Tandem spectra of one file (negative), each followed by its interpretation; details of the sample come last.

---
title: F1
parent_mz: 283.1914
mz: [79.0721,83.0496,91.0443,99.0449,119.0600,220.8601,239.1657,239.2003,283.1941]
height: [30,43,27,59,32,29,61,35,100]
label: [null,"C5H7O-",null,"C5H7O2- loss of C11H20O2",null,null,"C14H23O3- loss of C2H4O",null,"C16H27O4- precursor"]
Call: The ion is C16H27O4-. A better scan would help confirm this. The spectrum may be mixed. Observed at 638 s. Collision energy 30.

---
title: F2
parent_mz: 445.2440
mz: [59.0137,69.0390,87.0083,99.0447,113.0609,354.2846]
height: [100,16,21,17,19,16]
label: ["C2H3O2-",null,"C3H3O3-","C5H7O2-","C6H9O2-",null]
Call: Ion formula probably C22H37O9-. The spectrum may be mixed. Observed at 638 s. Collision energy 30.

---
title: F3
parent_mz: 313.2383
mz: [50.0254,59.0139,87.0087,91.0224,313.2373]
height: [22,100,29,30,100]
label: [null,"C2H3O2-","C3H3O3-",null,"C18H33O4- precursor"]
Call: Ion formula probably C18H33O4-. The spectrum may be mixed. Observed at 638 s. Collision energy 30.

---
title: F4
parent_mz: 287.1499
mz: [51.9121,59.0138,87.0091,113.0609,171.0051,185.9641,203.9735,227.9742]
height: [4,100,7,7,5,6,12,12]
label: [null,"C2H3O2-","C3H3O3-","C6H9O2- loss of C8H14O4",null,null,null,null]
Call: Ion formula probably C14H23O6-. The spectrum may be mixed. Observed at 638 s. Collision energy 30.

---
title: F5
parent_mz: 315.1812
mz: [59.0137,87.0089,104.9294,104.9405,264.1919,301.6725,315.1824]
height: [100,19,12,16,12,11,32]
label: ["C2H3O2-","C3H3O3-",null,null,null,null,"C16H27O6- precursor"]
Call: Ion formula probably C16H27O6-. The spectrum may be mixed. Observed at 638 s. Collision energy 30.

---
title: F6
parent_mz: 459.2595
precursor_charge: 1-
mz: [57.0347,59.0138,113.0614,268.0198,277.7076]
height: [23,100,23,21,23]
label: ["C3H5O-","C2H3O2-","C6H9O2-",null,null]
Call: Ion formula probably C23H39O9-. The spectrum may be mixed. Observed at 639 s. Collision energy 30.

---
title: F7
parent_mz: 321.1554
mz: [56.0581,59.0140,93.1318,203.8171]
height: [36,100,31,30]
label: [null,"C2H3O2-",null,null]
Call: The ion is C14H25O8-. A better scan would help confirm this. Observed at 639 s. Collision energy 30.

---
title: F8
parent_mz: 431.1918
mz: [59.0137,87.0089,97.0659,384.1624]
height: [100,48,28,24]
label: ["C2H3O2-","C3H3O3-","C6H9O-",null]
Call: Ion formula probably C20H31O10-. The spectrum may be mixed. Observed at 639 s. Collision energy 30.

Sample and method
Organism: Caenorhabditis elegans
Acquired on: Thermo Orbitrap ID-X Tribrid
Preparation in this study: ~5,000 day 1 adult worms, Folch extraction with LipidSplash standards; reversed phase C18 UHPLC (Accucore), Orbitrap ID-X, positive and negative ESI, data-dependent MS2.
Sample metadata: material: whole worms (day 1 adults); genotype: osm-8(dr170) ptr-23(dr180) double mutant; time: day 1 adult; medium: NGM plates with OP50, 51 mM NaCl; method: negative mode lipidomics, C18
Data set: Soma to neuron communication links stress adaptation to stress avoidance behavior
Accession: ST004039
